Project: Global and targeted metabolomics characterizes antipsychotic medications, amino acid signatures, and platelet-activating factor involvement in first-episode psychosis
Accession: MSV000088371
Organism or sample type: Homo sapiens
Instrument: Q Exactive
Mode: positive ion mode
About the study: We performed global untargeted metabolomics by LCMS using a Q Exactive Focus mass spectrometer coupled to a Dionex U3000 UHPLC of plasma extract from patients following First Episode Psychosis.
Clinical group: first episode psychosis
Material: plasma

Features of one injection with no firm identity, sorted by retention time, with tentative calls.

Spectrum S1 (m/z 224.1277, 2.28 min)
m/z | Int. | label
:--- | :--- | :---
60.0810 | 100 | C3H10N+ (loss of C9H8O3)
224.1282 | 59 | precursor
123.0440 | 52 | C7H7O2+ (loss of C5H11NO)
95.0492 | 42 | C6H7O+ (loss of C6H11NO2)
51.0233 | 35 | C4H3+ (loss of C8H15NO3)
119.0492 | 24 | C8H7O+ (loss of C4H11NO2)
165.0541 | 23 | C9H9O3+ (loss of C3H9N)
56.9651 | 19 | 
50.0155 | 6 | 
91.0540 | 4 | C7H7+ (loss of C5H11NO3)
51.9402 | 4 | 
Assignment: Tentatively tyrosine betaine, C[N+](C)(C)C(Cc1ccc(O)cc1)C(=O)O (C12H18NO3, [M]+).
Possible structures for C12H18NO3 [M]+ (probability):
  tyrosine betaine, C[N+](C)(C)C(Cc1ccc(O)cc1)C(=O)O 0.65
  not listed 0.35

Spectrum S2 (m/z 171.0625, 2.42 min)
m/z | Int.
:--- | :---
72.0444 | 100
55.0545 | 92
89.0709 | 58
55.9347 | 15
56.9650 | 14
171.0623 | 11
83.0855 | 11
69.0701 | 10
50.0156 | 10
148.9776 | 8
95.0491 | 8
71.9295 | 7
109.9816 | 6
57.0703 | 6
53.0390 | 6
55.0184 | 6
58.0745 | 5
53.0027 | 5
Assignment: Best ion formula, uncertain: C6H12NaO4+.

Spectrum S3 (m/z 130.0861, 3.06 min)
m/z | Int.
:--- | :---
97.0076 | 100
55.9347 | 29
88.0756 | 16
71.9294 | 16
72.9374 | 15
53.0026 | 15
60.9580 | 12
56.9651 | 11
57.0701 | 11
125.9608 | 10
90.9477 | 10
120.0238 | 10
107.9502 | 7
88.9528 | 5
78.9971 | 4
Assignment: Best ion formula, uncertain: C6H12NO2+.

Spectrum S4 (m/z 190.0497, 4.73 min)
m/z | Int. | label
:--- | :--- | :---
162.0549 | 100 | C9H8NO2+ (loss of CO)
190.0497 | 80 | precursor
63.9425 | 28 | 
63.0232 | 28 | C5H3+ (loss of C5H5NO3)
116.0495 | 24 | C8H6N+ (loss of C2H2O3)
116.9660 | 23 | 
62.0154 | 22 | 
167.9768 | 18 | 
89.0386 | 16 | C7H5+ (loss of C3H3NO3)
74.9997 | 12 | 
163.0586 | 11 | 
134.0601 | 6 | C8H8NO+ (loss of C2O2)
56.9650 | 6 | 
139.9818 | 5 | 
Assignment: Tentatively Kynurenic acid, O=C(O)c1cc(=O)c2ccccc2[nH]1 (C10H7NO3, [M+H]+).
Possible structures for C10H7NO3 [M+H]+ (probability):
  Kynurenic acid, O=C(O)c1cc(=O)c2ccccc2[nH]1 0.52
  8-hydroxy-2-quinolinecarboxylic acid, O=C(O)c1ccc2cccc(O)c2n1 0.26
  3-Hydroxyquinoline-2-carboxylic acid, O=C(O)c1nc2ccccc2cc1O 0.07
  not listed 0.15

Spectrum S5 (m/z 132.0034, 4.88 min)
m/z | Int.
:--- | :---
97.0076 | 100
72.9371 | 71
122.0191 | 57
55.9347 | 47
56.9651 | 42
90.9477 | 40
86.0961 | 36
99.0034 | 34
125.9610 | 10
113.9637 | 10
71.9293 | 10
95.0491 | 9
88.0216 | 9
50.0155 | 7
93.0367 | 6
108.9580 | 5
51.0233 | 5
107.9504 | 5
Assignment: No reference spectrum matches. No formula scored well.

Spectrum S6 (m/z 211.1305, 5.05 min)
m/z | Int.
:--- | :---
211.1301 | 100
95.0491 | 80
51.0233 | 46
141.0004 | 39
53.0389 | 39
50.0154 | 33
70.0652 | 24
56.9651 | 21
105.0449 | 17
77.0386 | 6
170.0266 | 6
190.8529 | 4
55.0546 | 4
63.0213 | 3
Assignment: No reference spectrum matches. No formula scored well.

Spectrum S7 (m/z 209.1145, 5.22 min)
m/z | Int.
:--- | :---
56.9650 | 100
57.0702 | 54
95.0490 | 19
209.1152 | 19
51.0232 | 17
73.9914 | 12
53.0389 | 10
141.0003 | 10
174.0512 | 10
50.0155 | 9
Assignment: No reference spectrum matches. No formula scored well. Small ions: 57.0702 C4H9+, 53.0389 C4H5+.

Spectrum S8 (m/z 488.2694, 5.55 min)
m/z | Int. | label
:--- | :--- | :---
488.2697 | 100 | precursor
103.0389 | 51 | C4H7O3+
429.1717 | 20 | 
62.9820 | 5 | 
147.0652 | 4 | C6H11O4+
103.0755 | 4 | C5H11O2+
430.1745 | 4 | 
133.0860 | 4 | C6H13O3+
443.2078 | 4 | 
87.0439 | 3 | C4H7O2+
88.9091 | 3 | 
276.9406 | 3 | 
59.0495 | 3 | C3H7O+
115.1412 | 3 | 
81.0807 | 3 | 
Assignment: Best ion formula, uncertain: C20H42NO12+. The call may need more than this one scan.

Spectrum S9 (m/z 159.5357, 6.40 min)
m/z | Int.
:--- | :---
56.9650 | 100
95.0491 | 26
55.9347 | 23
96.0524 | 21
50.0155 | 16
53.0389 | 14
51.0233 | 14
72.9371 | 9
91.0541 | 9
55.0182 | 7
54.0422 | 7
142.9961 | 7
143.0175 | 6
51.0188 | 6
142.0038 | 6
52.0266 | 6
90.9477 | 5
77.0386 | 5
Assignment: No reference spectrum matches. No formula scored well.

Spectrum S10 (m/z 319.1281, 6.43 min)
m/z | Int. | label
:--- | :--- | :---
56.9650 | 100 | 
301.1179 | 80 | C16H17N2O4+ (loss of H2O)
283.1079 | 60 | C16H15N2O3+ (loss of 2 H2O)
241.0970 | 55 | C14H13N2O2+ (loss of C2H6O3)
250.0056 | 38 | 
302.0984 | 35 | 
231.9950 | 32 | 
226.0731 | 27 | C13H10N2O2+•
256.0956 | 24 | 
255.0102 | 23 | 
115.0542 | 18 | C9H7+
213.1020 | 16 | C13H13N2O+ (loss of C3H6O4)
95.0490 | 16 | C6H7O+
273.0215 | 12 | 
65.0387 | 12 | C5H5+
51.0233 | 12 | C4H3+
240.0889 | 10 | C14H12N2O2+•
284.1109 | 9 | 
Assignment: C16H19N2O5+; most likely C16H18N2O5 as [M+H]+. No structure assigned.
Possible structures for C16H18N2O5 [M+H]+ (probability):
  C=CC1=C(C)C(=O)NC1(O)C=C1NC(=O)C(CCC(=O)O)=C1C 0.07
  C=CC1=C(C)C(O)(C=C2NC(=O)C(CCC(=O)O)=C2C)NC1=O 0.04
  not listed 0.89

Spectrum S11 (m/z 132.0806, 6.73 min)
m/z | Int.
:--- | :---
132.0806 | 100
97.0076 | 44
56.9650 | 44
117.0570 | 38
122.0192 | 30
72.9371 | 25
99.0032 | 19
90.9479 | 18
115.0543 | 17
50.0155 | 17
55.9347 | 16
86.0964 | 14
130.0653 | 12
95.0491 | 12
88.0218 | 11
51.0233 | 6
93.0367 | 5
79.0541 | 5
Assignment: Ion formula C9H10N+; adduct and structure open.

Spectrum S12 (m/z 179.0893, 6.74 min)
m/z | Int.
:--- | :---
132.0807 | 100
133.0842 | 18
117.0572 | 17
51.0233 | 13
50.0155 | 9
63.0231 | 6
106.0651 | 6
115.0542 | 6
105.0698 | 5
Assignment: C10H12NO2+; most likely C10H11NO2 as [M+H]+. No structure assigned. What was isolated is the M+1 isotope of that ion.

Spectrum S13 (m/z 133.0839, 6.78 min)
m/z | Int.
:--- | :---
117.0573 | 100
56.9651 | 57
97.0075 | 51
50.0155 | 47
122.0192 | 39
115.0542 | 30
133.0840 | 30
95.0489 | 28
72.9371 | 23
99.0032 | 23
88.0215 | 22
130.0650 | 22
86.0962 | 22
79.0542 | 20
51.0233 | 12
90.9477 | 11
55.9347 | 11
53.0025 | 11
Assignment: Ion formula C9H10N+; adduct and structure open. What was isolated is the M+1 isotope of that ion.

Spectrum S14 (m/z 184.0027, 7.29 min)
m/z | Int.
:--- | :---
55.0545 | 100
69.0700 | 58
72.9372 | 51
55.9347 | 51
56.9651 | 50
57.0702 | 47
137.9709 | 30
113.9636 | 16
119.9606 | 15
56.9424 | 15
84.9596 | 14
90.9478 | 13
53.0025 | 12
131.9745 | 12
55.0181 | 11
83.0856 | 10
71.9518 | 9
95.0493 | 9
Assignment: Likely inorganic or metal-containing ion.

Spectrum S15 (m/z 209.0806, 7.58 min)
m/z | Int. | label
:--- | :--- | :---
56.9650 | 100 | 
191.0702 | 63 | C11H11O3+ (loss of H2O)
51.0233 | 32 | C4H3+ (loss of C7H10O4)
95.0490 | 28 | C6H7O+ (loss of C5H6O3)
50.0155 | 25 | C4H2+•
57.0702 | 22 | C4H9+ (loss of C7H4O4)
141.0005 | 19 | 
53.0389 | 17 | C4H5+ (loss of C7H8O4)
63.0230 | 9 | C5H3+ (loss of C6H10O4)
53.0025 | 9 | C3HO+ (loss of C8H12O3)
73.9912 | 7 | 
148.0516 | 6 | 
119.0487 | 6 | C8H7O+ (loss of C3H6O3)
163.0754 | 6 | C10H11O2+ (loss of CH2O2)
132.0569 | 5 | 
118.0407 | 5 | 
91.0538 | 5 | C7H7+ (loss of C4H6O4)
198.2086 | 4 | 
Assignment: Ion formula C11H13O4+; adduct and structure open.

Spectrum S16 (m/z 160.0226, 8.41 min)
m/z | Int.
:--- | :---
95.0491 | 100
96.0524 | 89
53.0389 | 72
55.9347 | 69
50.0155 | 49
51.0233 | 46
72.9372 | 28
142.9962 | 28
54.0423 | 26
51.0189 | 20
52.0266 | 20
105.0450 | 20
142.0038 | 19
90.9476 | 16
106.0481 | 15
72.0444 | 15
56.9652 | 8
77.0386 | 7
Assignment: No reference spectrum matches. No formula scored well. Mass differences fit NH3 to 142.9962. Small ions: 105.0450 C6H5N2+, 72.0444 C3H6NO+.

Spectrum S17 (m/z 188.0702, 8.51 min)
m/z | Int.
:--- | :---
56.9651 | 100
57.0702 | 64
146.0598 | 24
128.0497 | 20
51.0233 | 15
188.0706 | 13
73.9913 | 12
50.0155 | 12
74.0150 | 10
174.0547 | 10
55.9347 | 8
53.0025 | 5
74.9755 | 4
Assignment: Best ion formula, uncertain: C11H10NO2+. The call may need more than this one scan.

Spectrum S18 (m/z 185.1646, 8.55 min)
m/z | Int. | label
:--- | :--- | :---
55.0545 | 100 | C4H7+ (loss of C6H14N2O)
69.0700 | 96 | C5H9+ (loss of C5H12N2O)
56.9651 | 92 | 
57.0702 | 63 | C4H9+ (loss of C6H12N2O)
86.0963 | 55 | C5H12N+ (loss of C5H9NO)
84.9597 | 45 | 
53.0025 | 25 | C3HO+ (loss of C7H20N2)
55.9346 | 16 | 
102.9701 | 15 | 
79.0870 | 13 | 
59.9327 | 13 | 
72.0446 | 13 | C3H6NO+ (loss of C7H15N)
165.1262 | 12 | 
137.9704 | 12 | 
57.9350 | 12 | 
123.0970 | 11 | 
86.0472 | 10 | 
50.0660 | 10 | 
Assignment: Best ion formula, uncertain: C10H21N2O+.

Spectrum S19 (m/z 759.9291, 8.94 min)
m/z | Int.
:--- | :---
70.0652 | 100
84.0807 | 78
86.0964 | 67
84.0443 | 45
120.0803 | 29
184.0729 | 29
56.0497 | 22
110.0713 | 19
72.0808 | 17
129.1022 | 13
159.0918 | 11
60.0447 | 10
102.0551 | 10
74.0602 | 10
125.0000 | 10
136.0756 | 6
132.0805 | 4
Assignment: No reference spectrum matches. No formula scored well. Small ions: 159.0918 C10H11N2+, 136.0756 C8H10NO+, 129.1022 C6H13N2O+, 120.0803 C8H10N+, 110.0713 C5H8N3+, 102.0551 C4H8NO2+, 86.0964 C5H12N+, 84.0807 C5H10N+, 84.0443 C4H6NO+, 74.0602 C3H8NO+, 72.0808 C4H10N+, 70.0652 C4H8N+, 60.0447 C2H6NO+, 56.0497 C3H6N+. Commonly read as 120.0803 (phenylalanine immonium), 110.0713 (histidine immonium), 84.0807 (lysine or pipecolate immonium), though other structures fit.

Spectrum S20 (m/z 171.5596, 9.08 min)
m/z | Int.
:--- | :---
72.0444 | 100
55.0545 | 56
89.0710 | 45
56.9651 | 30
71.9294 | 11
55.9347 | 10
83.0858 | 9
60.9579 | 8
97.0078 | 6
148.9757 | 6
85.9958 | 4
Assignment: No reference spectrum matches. No formula scored well.

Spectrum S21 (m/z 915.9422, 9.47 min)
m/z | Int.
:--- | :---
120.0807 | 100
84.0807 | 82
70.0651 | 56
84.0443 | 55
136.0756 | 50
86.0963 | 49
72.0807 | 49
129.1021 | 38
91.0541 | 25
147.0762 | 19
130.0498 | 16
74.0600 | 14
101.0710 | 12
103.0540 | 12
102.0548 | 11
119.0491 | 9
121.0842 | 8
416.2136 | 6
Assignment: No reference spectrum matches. No formula scored well. Small ions: 147.0762 C5H11N2O3+, 136.0756 C8H10NO+, 130.0498 C5H8NO3+, 129.1021 C6H13N2O+, 120.0807 C8H10N+, 103.0540 C8H7+, 102.0548 C4H8NO2+, 101.0710 C4H9N2O+, 91.0541 C7H7+, 86.0963 C5H12N+, 84.0807 C5H10N+, 84.0443 C4H6NO+, 74.0600 C3H8NO+, 72.0807 C4H10N+, 70.0651 C4H8N+. Commonly read as 136.0756 (tyrosine immonium), 120.0807 (phenylalanine immonium), 91.0541 (benzyl or tropylium), though other structures fit.

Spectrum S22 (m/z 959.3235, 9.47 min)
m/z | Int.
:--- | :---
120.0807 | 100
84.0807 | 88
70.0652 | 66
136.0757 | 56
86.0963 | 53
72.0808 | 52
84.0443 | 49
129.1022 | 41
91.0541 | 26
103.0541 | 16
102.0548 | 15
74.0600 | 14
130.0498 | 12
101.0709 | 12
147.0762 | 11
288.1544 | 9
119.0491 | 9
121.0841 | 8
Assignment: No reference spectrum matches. No formula scored well. Small ions: 147.0762 C5H11N2O3+, 136.0757 C8H10NO+, 130.0498 C5H8NO3+, 129.1022 C6H13N2O+, 120.0807 C8H10N+, 103.0541 C8H7+, 102.0548 C4H8NO2+, 101.0709 C4H9N2O+, 91.0541 C7H7+, 86.0963 C5H12N+, 84.0807 C5H10N+, 84.0443 C4H6NO+, 74.0600 C3H8NO+, 72.0808 C4H10N+, 70.0652 C4H8N+. Commonly read as 136.0757 (tyrosine immonium), 120.0807 (phenylalanine immonium), 91.0541 (benzyl or tropylium), though other structures fit.

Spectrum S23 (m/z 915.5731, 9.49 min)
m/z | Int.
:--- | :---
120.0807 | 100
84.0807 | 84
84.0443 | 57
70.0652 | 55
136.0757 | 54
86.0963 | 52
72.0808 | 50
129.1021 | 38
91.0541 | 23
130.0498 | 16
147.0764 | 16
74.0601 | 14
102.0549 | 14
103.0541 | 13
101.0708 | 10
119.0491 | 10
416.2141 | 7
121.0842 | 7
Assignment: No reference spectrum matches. No formula scored well. Small ions: 147.0764 C5H11N2O3+, 136.0757 C8H10NO+, 130.0498 C5H8NO3+, 129.1021 C6H13N2O+, 120.0807 C8H10N+, 103.0541 C8H7+, 102.0549 C4H8NO2+, 101.0708 C4H9N2O+, 91.0541 C7H7+, 86.0963 C5H12N+, 84.0807 C5H10N+, 84.0443 C4H6NO+, 74.0601 C3H8NO+, 72.0808 C4H10N+, 70.0652 C4H8N+. Commonly read as 136.0757 (tyrosine immonium), 120.0807 (phenylalanine immonium), 91.0541 (benzyl or tropylium), though other structures fit.

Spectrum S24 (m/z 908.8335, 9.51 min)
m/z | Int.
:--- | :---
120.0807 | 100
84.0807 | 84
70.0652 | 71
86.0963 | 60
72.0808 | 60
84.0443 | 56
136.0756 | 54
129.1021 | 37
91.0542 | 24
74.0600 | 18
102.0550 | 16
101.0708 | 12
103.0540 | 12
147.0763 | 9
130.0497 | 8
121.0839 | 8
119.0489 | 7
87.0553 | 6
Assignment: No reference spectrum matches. No formula scored well. Small ions: 147.0763 C5H11N2O3+, 136.0756 C8H10NO+, 130.0497 C5H8NO3+, 129.1021 C6H13N2O+, 120.0807 C8H10N+, 103.0540 C8H7+, 102.0550 C4H8NO2+, 101.0708 C4H9N2O+, 91.0542 C7H7+, 87.0553 C3H7N2O+, 86.0963 C5H12N+, 84.0807 C5H10N+, 84.0443 C4H6NO+, 74.0600 C3H8NO+, 72.0808 C4H10N+, 70.0652 C4H8N+. Commonly read as 136.0756 (tyrosine immonium), 120.0807 (phenylalanine immonium), 91.0542 (benzyl or tropylium), though other structures fit.

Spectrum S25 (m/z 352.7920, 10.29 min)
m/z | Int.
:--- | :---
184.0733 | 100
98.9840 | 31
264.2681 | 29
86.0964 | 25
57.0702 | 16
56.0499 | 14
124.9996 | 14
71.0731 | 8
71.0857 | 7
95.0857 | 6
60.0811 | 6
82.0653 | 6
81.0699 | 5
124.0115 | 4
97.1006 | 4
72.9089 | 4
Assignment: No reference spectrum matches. No formula scored well. Small ions: 95.0857 C7H11+, 86.0964 C5H12N+, 82.0653 C5H8N+, 81.0699 C6H9+, 71.0857 C5H11+, 60.0811 C3H10N+, 57.0702 C4H9+, 56.0499 C3H6N+.
